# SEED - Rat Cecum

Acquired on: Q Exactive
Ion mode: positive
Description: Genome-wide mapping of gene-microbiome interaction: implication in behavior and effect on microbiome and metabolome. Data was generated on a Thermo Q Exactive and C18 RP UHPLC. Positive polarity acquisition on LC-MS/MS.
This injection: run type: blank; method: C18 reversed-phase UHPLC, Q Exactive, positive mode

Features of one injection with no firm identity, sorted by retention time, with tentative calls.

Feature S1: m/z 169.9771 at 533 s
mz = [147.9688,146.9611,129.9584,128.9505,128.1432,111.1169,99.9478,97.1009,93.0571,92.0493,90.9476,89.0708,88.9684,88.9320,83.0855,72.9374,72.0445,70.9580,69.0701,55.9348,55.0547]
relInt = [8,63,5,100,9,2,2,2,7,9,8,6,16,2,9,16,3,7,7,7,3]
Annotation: Reads as inorganic or metal-containing ion.

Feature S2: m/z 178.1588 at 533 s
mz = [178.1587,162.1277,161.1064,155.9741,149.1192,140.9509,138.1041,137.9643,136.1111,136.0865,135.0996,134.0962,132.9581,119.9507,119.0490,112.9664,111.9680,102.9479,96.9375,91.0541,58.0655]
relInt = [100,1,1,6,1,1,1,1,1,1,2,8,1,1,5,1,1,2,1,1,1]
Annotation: Fragment formulas: 134.0962 C9H12N+, 91.0541 C7H7+, 58.0655 C3H8N+. Best ion formula, uncertain: C12H20N+.

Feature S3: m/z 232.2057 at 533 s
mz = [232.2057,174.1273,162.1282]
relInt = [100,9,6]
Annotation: Fragments: 174.1273 C12H16N+, 162.1282 C11H16N+. Likely formula C16H25N ([M+H]+, ion C16H26N+).
